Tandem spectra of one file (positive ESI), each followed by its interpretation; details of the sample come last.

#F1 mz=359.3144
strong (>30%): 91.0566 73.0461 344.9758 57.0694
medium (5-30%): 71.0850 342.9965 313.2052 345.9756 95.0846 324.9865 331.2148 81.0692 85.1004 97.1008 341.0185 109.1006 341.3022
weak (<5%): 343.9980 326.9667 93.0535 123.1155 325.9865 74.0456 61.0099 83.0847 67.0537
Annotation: Composition C21H43O4+; not identified further. Some main peaks are unassigned, so the spectrum may be mixed. It comes off at 6.7 min.

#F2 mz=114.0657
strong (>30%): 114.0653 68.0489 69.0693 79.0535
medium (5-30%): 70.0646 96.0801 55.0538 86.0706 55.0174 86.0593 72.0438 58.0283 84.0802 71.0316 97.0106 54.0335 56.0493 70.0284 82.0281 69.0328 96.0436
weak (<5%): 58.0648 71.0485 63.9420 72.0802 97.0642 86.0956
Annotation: Precursor loses CO to 86.0706. Ion C4H8N3O+, likely [M+H]+ of C4H7N3O; structure open. It comes off at 6.7 min.

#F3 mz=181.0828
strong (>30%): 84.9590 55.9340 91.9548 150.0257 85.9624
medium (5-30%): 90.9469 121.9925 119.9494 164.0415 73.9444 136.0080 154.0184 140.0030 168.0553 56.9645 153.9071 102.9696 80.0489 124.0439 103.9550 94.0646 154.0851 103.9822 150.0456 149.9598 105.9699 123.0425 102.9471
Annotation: Tentative composition C8H14NaO3+. The call may need more than this one scan. Some main peaks are unassigned, so the spectrum may be mixed. It comes off at 6.7 min.

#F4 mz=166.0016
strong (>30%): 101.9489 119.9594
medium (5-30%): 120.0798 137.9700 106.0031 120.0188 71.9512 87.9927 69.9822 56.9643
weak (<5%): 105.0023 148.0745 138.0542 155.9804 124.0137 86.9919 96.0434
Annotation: Precursor loses C2H4 to 137.9700, C2H6O to 119.9594. It comes off at 6.7 min.

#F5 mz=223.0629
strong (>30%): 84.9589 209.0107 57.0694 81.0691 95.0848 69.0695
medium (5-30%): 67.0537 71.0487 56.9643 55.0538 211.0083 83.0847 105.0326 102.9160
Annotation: Small ions: 95.0848 C7H11+, 81.0691 C6H9+, 57.0694 C4H9+. It comes off at 6.7 min.

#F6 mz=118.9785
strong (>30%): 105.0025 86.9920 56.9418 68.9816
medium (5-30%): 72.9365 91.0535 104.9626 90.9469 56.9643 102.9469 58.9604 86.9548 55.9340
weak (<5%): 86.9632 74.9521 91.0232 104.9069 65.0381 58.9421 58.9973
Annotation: Probably not a sample metabolite as such: iron adduct ion, FeC2H7O2+. It comes off at 6.7 min.

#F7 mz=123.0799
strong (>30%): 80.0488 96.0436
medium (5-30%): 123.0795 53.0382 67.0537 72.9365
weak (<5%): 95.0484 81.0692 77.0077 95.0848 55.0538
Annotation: Composition C8H11O+; not identified further. This ion alone may not settle the call. Some main peaks are unassigned, so the spectrum may be mixed. It comes off at 6.7 min.

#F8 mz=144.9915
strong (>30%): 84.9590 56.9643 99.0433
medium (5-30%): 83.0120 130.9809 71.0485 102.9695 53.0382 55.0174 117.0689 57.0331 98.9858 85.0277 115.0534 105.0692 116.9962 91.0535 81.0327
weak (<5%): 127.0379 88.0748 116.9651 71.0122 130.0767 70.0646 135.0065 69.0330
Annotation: Small ions: 83.0120 C4H3O2+. It comes off at 6.7 min.

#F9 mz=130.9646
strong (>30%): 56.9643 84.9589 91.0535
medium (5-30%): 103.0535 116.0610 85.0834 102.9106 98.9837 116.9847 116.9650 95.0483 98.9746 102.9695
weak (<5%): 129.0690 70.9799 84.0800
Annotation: Probably not a sample metabolite as such: calcium adduct ion, CaC2H3O4+. It comes off at 6.7 min.

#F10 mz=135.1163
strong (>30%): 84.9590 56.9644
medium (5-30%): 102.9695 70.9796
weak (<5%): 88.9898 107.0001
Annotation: Tentative composition C10H15+. This ion alone may not settle the call. Some main peaks are unassigned, so the spectrum may be mixed. It comes off at 6.7 min.

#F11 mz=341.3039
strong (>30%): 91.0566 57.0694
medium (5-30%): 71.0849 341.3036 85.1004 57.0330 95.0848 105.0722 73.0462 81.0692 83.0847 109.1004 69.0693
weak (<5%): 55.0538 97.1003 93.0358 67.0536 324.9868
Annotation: Composition C21H41O3+; not identified further. It comes off at 6.7 min.

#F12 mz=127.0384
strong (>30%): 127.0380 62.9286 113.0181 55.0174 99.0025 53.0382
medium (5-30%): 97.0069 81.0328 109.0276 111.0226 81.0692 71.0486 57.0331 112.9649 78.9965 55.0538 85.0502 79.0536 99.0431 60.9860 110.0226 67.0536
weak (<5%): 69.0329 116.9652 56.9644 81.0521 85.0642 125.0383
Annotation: Precursor loses H2O to 109.0276, CH2O2 to 81.0328, C2H2O3 to 53.0382. Tentative composition C6H7O3+. It comes off at 6.7 min.

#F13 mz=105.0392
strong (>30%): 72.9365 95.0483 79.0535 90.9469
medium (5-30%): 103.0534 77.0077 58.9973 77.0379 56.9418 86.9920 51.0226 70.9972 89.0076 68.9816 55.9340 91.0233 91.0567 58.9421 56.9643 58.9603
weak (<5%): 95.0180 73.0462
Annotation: Precursor loses C2H4 to 77.0077, C2H6O to 58.9973. It comes off at 6.7 min.

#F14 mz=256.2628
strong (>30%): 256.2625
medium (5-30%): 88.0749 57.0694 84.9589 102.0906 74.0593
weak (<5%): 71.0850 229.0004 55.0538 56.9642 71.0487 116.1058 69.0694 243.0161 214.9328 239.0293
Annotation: [M+H]+ of C16H33NO; probably Palmitamide, CCCCCCCCCCCCCCCC(N)=O or a near isomer. Class: Fatty Acyls. It comes off at 6.7 min.
Ranked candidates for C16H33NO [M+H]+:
  Palmitamide, CCCCCCCCCCCCCCCC(N)=O, p=0.44
  not listed, p=0.56

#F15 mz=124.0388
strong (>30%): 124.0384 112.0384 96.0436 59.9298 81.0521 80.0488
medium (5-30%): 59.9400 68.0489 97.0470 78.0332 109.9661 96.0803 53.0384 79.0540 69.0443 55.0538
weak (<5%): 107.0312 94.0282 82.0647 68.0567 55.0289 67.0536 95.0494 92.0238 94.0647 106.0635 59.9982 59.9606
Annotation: Precursor loses CO to 96.0436, CO2 to 80.0488, CH2O2 to 78.0332. Ion C6H6NO2+, likely [M+H]+ of C6H5NO2; structure open. It comes off at 6.7 min.
Ranked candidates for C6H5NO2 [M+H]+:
  nicotinic acid, O=C(O)c1cccnc1, p=0.22
  5-hydroxypyridine-2-carbaldehyde, O=Cc1ccc(O)cn1, p=0.11
  not listed, p=0.67

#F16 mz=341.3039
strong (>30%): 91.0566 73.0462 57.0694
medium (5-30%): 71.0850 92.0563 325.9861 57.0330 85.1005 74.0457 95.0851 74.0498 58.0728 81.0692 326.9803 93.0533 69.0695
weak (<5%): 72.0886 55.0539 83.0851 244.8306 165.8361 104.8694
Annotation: Composition C21H41O3+; not identified further. A better scan would help confirm this. Some main peaks are unassigned, so the spectrum may be mixed. It comes off at 6.7 min.

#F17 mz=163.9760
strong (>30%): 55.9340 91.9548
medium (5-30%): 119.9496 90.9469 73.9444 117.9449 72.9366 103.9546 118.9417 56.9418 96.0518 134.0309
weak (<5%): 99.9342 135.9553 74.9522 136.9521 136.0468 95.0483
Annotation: Reads as inorganic or metal-containing ion. It comes off at 6.7 min.

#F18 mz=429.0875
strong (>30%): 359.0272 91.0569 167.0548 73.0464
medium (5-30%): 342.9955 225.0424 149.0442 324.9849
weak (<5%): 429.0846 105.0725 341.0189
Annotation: Reads as siloxane background ion. It comes off at 6.7 min.

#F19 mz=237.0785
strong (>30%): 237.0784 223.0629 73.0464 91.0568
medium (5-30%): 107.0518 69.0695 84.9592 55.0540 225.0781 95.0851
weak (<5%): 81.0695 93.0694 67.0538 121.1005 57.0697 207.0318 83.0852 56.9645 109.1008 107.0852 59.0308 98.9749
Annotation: Reads as siloxane background ion. It comes off at 6.7 min.

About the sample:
Instrument: Orbitrap Fusion Lumos
Study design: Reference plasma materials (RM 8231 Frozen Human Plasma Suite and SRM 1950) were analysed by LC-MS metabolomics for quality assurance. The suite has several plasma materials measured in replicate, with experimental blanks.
Method: C18 HSS T3, positive mode
Run type: blank
Study: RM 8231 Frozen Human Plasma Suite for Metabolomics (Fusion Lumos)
